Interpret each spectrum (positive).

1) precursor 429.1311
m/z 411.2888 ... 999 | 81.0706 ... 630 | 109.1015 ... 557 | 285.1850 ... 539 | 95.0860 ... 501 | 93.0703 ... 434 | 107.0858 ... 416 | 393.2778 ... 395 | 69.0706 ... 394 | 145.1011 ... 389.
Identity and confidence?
Tentative composition C21H26KO7+. Collision energy 27.5.
Peak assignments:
- 285.1850: C19H25O2+
- 145.1011: C11H13+
- 109.1015: C8H13+
- 107.0858: C8H11+
- 95.0860: C7H11+
- 93.0703: C7H9+
- 81.0706: C6H9+
- 69.0706: C5H9+

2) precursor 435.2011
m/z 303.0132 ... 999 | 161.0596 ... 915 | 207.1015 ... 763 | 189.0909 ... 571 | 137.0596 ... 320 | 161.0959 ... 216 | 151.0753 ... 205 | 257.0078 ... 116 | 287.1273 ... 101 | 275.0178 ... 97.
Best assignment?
Ion C23H31O8+, likely [M+H]+ of C23H30O8; structure open. Collision energy 27.5.
Peak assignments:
- 287.1273: C17H19O4+
- 207.1015: C12H15O3+
- 189.0909: C12H13O2+
- 161.0959: C11H13O+
- 161.0596: C10H9O2+
- 151.0753: C9H11O2+
- 137.0596: C8H9O2+

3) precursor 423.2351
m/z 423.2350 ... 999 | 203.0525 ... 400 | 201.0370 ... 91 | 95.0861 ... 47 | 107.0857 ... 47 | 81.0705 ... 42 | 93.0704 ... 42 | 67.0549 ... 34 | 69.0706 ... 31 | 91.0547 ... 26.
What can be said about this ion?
Low-mass fragments fit 107.0857 C8H11+, 95.0861 C7H11+, 93.0704 C7H9+, 91.0547 C7H7+, 81.0705 C6H9+, 69.0706 C5H9+, 67.0549 C5H7+. Candidate ion formulas, none certain: C21H36NaO7+ 0.28. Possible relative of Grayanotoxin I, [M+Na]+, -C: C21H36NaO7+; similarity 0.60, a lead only. Collision energy 27.5.

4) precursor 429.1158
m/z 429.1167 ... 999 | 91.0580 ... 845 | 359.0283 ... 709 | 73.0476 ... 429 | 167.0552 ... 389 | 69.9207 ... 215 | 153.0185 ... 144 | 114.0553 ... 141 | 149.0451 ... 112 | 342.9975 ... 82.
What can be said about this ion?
Likely siloxane background ion. Collision energy 27.5.

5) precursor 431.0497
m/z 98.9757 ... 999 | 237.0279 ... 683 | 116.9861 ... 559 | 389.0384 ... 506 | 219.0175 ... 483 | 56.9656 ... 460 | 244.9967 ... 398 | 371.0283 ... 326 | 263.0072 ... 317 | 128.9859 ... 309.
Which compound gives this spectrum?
Likely calcium adduct ion: CaC15H19O12+. Collision energy 27.5.

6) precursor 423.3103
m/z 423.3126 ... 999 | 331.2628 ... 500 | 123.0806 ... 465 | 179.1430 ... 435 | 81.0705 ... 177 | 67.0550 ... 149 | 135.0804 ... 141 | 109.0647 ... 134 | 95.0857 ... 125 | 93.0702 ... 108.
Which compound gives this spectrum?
Ion C25H43O5+, likely [M+H]+ of C25H42O5; structure open. Collision energy 27.5.
Peak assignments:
- 423.3126: C25H43O5+ (precursor)
- 331.2628: C22H35O2+ (C3H8O3 lost)
- 179.1430: C12H19O+
- 135.0804: C9H11O+
- 123.0806: C8H11O+
- 109.0647: C7H9O+
- 95.0857: C7H11+
- 93.0702: C7H9+
- 81.0705: C6H9+
- 67.0550: C5H7+
Candidates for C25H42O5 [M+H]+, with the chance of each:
- CCCCCc1oc(C=CCCCCCCCCC(=O)OCC(O)CO)c(C)c1C (in silico) (0.16)
- something else (0.84)

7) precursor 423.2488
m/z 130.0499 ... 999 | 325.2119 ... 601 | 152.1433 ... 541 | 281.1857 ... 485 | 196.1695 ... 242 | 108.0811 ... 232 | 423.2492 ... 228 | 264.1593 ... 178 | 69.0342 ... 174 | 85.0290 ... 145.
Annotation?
Tentative composition C22H35N2O6+. Collision energy 27.5.
Peak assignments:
- 423.2492: C22H35N2O6+ (precursor)
- 325.2119: C17H29N2O4+ (C5H6O2 lost)
- 281.1857: C15H25N2O3+
- 264.1593: C15H22NO3+
- 196.1695: C12H22NO+
- 152.1433: C10H18N+
- 130.0499: C5H8NO3+
- 108.0811: C7H10N+
- 85.0290: C4H5O2+
- 69.0342: C4H5O+

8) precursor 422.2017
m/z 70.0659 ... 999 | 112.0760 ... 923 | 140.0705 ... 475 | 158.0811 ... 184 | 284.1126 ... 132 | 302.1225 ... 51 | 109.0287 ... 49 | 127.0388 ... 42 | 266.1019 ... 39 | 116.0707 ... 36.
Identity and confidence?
Low-mass fragments fit 158.0811 C7H12NO3+, 140.0705 C7H10NO2+, 112.0760 C6H10NO+, 70.0659 C4H8N+. Often a marker: 70.0659 (proline immonium); isomers are possible. Collision energy 27.5.

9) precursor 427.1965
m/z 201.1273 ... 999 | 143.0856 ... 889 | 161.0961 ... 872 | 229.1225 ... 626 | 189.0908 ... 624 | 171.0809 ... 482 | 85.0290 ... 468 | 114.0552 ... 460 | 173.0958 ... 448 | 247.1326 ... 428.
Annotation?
Ion C21H31O9+, likely [M+H]+ of C21H30O9; structure open. Collision energy 27.5.
Peak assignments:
- 247.1326: C15H19O3+
- 229.1225: C15H17O2+
- 201.1273: C14H17O+
- 189.0908: C12H13O2+
- 173.0958: C12H13O+
- 171.0809: C12H11O+
- 161.0961: C11H13O+
- 143.0856: C11H11+
- 85.0290: C4H5O2+

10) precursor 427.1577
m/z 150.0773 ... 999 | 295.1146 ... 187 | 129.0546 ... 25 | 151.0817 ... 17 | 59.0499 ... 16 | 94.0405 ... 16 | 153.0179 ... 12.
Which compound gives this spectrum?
[M+H]+ of C16H22N6O8; best candidate, uncertain: CC(O)C(NC(=O)N(C)c1ncnc2c1ncn2C1OC(CO)C(O)C1O)C(=O)O. Collision energy 27.5.
Peak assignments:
- 150.0773: C6H8N5+
Candidates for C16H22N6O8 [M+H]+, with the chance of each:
- CC(O)C(NC(=O)N(C)c1ncnc2c1ncn2C1OC(CO)C(O)C1O)C(=O)O (0.51)
- something else (0.49)

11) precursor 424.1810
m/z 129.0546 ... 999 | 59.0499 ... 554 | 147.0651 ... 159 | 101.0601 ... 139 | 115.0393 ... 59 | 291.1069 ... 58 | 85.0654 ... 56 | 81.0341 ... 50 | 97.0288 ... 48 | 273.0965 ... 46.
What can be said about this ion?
Tentative composition C17H30NO11+. Collision energy 27.5.
Peak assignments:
- 291.1069: C12H19O8+
- 273.0965: C12H17O7+
- 147.0651: C6H11O4+
- 129.0546: C6H9O3+
- 115.0393: C5H7O3+
- 101.0601: C5H9O2+
- 97.0288: C5H5O2+
- 85.0654: C5H9O+
- 81.0341: C5H5O+
- 59.0499: C3H7O+

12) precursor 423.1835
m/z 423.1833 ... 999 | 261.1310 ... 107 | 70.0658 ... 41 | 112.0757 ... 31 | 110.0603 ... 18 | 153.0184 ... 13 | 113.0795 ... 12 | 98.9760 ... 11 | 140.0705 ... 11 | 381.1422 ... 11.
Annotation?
Losses from the precursor: C6H10O5 to 261.1310. Low-mass fragments fit 140.0705 C7H10NO2+, 112.0757 C6H10NO+, 110.0603 C6H8NO+, 70.0658 C4H8N+. Often a marker: 70.0658 (proline immonium); isomers are possible. Collision energy 27.5.

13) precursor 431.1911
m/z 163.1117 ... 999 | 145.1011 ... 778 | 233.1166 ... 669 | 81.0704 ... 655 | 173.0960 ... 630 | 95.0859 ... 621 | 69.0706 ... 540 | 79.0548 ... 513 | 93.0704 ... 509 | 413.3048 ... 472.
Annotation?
Ion C20H31O10+, likely [M+H]+ of C20H30O10; structure open. Collision energy 27.5.
Peak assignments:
- 233.1166: C14H17O3+
- 173.0960: C12H13O+
- 163.1117: C11H15O+
- 145.1011: C11H13+
- 95.0859: C7H11+
- 93.0704: C7H9+
- 81.0704: C6H9+
- 79.0548: C6H7+
- 69.0706: C5H9+
Candidates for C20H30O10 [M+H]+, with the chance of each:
- CC(C=CC(=O)O)=CC=CCC(OC1OC(CO)C(O)C(O)C1O)C(C)CC(=O)O (0.44)
- something else (0.56)

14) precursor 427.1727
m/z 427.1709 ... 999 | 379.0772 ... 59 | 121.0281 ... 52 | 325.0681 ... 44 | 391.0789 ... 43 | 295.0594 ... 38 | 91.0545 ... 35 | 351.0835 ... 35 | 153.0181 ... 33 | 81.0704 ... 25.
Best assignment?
Low-mass fragments fit 91.0545 C7H7+, 81.0704 C6H9+. Often a marker: 91.0545 (benzyl or tropylium); isomers are possible. Collision energy 27.5.

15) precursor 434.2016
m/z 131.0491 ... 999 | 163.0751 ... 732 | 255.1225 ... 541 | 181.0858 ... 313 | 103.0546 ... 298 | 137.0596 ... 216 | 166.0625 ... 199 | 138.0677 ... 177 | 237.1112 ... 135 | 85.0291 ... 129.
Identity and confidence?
Tentatively COc1cc(C=CCO)ccc1OC(CO)COC1OC(CO)C(O)C(O)C1O or a related isomer (C19H28O10, [M+NH4]+). Collision energy 27.5.
Peak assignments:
- 255.1225: C13H19O5+
- 181.0858: C10H13O3+
- 166.0625: C9H10O3+•
- 163.0751: C10H11O2+
- 138.0677: C8H10O2+•
- 137.0596: C8H9O2+
- 131.0491: C9H7O+
- 103.0546: C8H7+
- 85.0291: C4H5O2+
Candidates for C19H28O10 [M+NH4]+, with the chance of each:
- COc1cc(C=CCO)ccc1OC(CO)COC1OC(CO)C(O)C(O)C1O (0.28)
- COc1cc(C=CCOC(CO)COC2OC(CO)C(O)C(O)C2O)ccc1O (0.13)
- something else (0.59)

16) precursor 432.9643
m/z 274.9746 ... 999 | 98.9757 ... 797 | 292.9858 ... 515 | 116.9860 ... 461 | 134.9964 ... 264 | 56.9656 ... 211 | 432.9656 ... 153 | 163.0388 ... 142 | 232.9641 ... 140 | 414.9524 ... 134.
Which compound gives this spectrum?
Likely inorganic or metal-containing ion. Collision energy 27.5.

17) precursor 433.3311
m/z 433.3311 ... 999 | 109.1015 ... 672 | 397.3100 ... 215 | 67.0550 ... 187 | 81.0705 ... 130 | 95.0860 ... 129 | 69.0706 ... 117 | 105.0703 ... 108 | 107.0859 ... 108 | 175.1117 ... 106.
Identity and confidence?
Tentative composition C27H45O4+. The call may need more than this one scan. Collision energy 27.5.
Peak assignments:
- 433.3311: C27H45O4+ (precursor)
- 397.3100: C27H41O2+ (2 H2O lost)
- 175.1117: C12H15O+
- 109.1015: C8H13+
- 107.0859: C8H11+
- 105.0703: C8H9+
- 95.0860: C7H11+
- 81.0705: C6H9+
- 69.0706: C5H9+
- 67.0550: C5H7+

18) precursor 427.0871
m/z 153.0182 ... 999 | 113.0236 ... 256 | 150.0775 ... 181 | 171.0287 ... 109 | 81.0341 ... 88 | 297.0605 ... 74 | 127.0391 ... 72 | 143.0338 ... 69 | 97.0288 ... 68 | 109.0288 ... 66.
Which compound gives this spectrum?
Tentatively O=C(OCC1OC(Oc2coccc2=O)C(O)C(O)C1O)c1cc(O)c(O)c(O)c1 or a related isomer (C18H18O12, [M+H]+). Collision energy 27.5.
Peak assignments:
- 297.0605: C13H13O8+
- 171.0287: C7H7O5+
- 153.0182: C7H5O4+
- 143.0338: C6H7O4+
- 127.0391: C6H7O3+
- 113.0236: C5H5O3+
- 109.0288: C6H5O2+
- 97.0288: C5H5O2+
- 81.0341: C5H5O+
Candidates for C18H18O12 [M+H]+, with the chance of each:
- O=C(OCC1OC(Oc2coccc2=O)C(O)C(O)C1O)c1cc(O)c(O)c(O)c1 (0.67)
- something else (0.33)

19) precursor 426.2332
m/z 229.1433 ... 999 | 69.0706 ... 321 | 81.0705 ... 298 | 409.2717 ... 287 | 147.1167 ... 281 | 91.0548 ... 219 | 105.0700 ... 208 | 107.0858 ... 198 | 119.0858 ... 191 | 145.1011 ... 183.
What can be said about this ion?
Low-mass fragments fit 147.1167 C11H15+, 145.1011 C11H13+, 119.0858 C9H11+, 107.0858 C8H11+, 105.0700 C8H9+, 91.0548 C7H7+, 81.0705 C6H9+. Often a marker: 91.0548 (benzyl or tropylium); isomers are possible. Collision energy 27.5.

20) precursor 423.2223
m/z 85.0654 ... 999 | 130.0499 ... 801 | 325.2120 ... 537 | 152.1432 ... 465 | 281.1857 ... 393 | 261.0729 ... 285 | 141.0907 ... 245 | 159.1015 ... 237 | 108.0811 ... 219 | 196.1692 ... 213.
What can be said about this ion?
Low-mass fragments fit 159.1015 C8H15O3+, 152.1432 C10H18N+, 130.0499 C5H8NO3+, 108.0811 C7H10N+, 85.0654 C5H9O+. Collision energy 27.5.

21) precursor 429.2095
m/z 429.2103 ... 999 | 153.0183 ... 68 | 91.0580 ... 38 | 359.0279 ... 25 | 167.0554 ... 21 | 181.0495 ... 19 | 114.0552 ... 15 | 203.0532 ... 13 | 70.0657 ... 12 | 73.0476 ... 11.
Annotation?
Low-mass fragments fit 114.0552 C5H8NO2+, 70.0657 C4H8N+. Often a marker: 70.0657 (proline immonium); isomers are possible. Collision energy 27.5.

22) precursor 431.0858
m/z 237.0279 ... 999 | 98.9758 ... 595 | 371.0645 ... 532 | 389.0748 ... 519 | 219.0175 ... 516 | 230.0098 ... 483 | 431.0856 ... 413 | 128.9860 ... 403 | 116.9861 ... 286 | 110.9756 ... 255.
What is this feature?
Likely calcium adduct ion: CaC16H23O11+. Collision energy 27.5.

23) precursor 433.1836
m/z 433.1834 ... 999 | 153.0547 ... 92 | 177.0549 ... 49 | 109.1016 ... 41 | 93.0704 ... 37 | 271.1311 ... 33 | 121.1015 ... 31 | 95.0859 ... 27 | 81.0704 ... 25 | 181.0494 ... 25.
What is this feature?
Tentative composition C21H30NaO8+. Collision energy 27.5.
Peak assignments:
- 433.1834: C21H30NaO8+ (precursor)
- 271.1311: C15H20NaO3+
- 181.0494: C9H9O4+
- 177.0549: C10H9O3+
- 153.0547: C8H9O3+
- 121.1015: C9H13+
- 109.1016: C8H13+
- 95.0859: C7H11+
- 93.0704: C7H9+
- 81.0704: C6H9+

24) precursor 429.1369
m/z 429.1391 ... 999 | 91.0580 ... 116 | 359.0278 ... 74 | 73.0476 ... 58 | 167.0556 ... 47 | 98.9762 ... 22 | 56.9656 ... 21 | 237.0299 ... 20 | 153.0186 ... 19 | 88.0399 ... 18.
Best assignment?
Low-mass fragments fit 88.0399 C3H6NO2+. Collision energy 27.5.

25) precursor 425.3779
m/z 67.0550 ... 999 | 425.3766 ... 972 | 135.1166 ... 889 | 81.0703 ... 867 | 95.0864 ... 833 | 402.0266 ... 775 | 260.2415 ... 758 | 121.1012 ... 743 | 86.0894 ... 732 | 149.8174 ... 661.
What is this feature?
Tentative composition C30H49O+. Collision energy 27.5.
Peak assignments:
- 425.3766: C30H49O+ (precursor)
- 135.1166: C10H15+
- 121.1012: C9H13+
- 95.0864: C7H11+
- 81.0703: C6H9+
- 67.0550: C5H7+
Candidates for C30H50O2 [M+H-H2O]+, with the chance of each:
- CC(C)=CCCC1(C)OC1CCC(C)=CCCC=C(C)CCC=C(C)CCC1OC1(C)C (0.13)
- something else (0.87)

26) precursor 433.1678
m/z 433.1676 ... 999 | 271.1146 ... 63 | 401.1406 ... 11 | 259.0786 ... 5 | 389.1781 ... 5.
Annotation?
Tentative composition C17H30NaO11+. Collision energy 27.5.
Peak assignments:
- 433.1676: C17H30NaO11+ (precursor)
- 389.1781: C16H30NaO9+ (CO2 lost)
- 271.1146: C11H20NaO6+
- 259.0786: C9H16NaO7+

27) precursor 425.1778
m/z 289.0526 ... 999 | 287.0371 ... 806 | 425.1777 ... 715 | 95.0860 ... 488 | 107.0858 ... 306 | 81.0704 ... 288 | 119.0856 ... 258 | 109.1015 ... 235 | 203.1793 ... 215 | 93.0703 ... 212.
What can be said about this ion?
Low-mass fragments fit 119.0856 C9H11+, 109.1015 C8H13+, 107.0858 C8H11+, 95.0860 C7H11+, 93.0703 C7H9+, 81.0704 C6H9+. Candidate ion formulas, none certain: C25H29O4S+ 0.48; C19H30NaO9+ 0.16; C28H26ClN2+ 0.13. Collision energy 27.5.

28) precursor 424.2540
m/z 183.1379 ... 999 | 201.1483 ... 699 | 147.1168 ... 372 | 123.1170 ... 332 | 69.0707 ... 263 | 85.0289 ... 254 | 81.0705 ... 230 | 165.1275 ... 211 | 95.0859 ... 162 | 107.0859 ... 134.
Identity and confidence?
Ion C19H38NO9+, likely [M+NH4]+ of C19H34O9; structure open. Collision energy 27.5.
Peak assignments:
- 201.1483: C11H21O3+
- 183.1379: C11H19O2+
- 165.1275: C11H17O+
- 147.1168: C11H15+
- 123.1170: C9H15+
- 107.0859: C8H11+
- 95.0859: C7H11+
- 85.0289: C4H5O2+
- 81.0705: C6H9+
- 69.0707: C5H9+

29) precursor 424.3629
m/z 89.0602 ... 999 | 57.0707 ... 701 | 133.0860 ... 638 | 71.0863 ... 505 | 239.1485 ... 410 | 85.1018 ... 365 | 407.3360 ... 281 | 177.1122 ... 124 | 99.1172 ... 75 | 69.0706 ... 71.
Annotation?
Tentatively Laureth-5, CCCCCCCCCCCCOCCOCCOCCOCCOCCO or a related isomer (C22H46O6, [M+NH4]+). Likely class: Organooxygen compounds. Collision energy 27.5.
Peak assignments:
- 407.3360: C22H47O6+ (NH3 lost)
- 239.1485: C10H23O6+
- 99.1172: C7H15+
- 85.1018: C6H13+
- 71.0863: C5H11+
- 69.0706: C5H9+
- 57.0707: C4H9+
Candidates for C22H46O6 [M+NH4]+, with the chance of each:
- Laureth-5, CCCCCCCCCCCCOCCOCCOCCOCCOCCO (0.69)
- CCCCCC(C)CCCCCOCCOCCOCCOCCOCCO (0.07)
- CCCCCCCCC(C)CCOCCOCCOCCOCCOCCO (0.06)
- CCCCCCC(C)CCCCOCCOCCOCCOCCOCCO (0.03)
- something else (0.15)

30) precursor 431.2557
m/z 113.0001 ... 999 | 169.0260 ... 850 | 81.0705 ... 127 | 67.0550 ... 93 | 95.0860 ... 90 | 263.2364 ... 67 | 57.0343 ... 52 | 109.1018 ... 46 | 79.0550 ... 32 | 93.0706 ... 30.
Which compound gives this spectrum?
Candidate ion formulas, none certain: C22H40O6P+ 0.71; C24H40KO4+ 0.09. Top candidate: [M+H]+ of C22H39O6P. Assuming C22H40O6P+: fragment formulas: 263.2364 C18H31O+, 169.0260 C4H10O5P+, 113.0001 CH6O4P+, 109.1018 C8H13+, 95.0860 C7H11+, 81.0705 C6H9+, 67.0550 C5H7+, 57.0343 C3H5O+. Collision energy 27.5.

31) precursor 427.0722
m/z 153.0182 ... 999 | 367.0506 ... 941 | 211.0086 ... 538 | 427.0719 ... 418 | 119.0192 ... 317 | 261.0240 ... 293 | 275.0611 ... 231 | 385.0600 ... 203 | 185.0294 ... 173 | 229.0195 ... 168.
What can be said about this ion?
Losses from the precursor: C2H4O2 to 367.0506. Collision energy 27.5.

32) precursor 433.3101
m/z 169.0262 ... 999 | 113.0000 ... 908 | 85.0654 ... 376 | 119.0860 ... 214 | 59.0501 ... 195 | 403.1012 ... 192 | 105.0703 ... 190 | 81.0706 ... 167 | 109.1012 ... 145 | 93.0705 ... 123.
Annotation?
Low-mass fragments fit 119.0860 C9H11+, 109.1012 C8H13+, 105.0703 C8H9+, 93.0705 C7H9+, 85.0654 C5H9O+, 81.0706 C6H9+. Collision energy 27.5.

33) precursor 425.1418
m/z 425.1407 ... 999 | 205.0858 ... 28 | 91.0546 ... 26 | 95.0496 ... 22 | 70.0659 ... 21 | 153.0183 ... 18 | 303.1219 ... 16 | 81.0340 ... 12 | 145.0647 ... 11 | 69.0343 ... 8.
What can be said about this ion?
Low-mass fragments fit 95.0496 C6H7O+, 91.0546 C7H7+, 81.0340 C5H5O+. Often a marker: 91.0546 (benzyl or tropylium); isomers are possible. Collision energy 27.5.

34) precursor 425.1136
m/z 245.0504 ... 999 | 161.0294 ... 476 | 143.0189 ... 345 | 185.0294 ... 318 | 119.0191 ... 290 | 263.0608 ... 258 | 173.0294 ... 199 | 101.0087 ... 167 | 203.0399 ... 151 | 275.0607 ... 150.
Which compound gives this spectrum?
Losses from the precursor: C6H10O5 to 263.0608, C6H12O6 to 245.0504, C12H20O10 to 101.0087. Collision energy 27.5.

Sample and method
Organism listed for the study: Stachyurus yunnanensis
Acquired on: Q Exactive
Title: Reference metabolome of Stachyurus yunnanensis, several tissues, redundant spectra removed
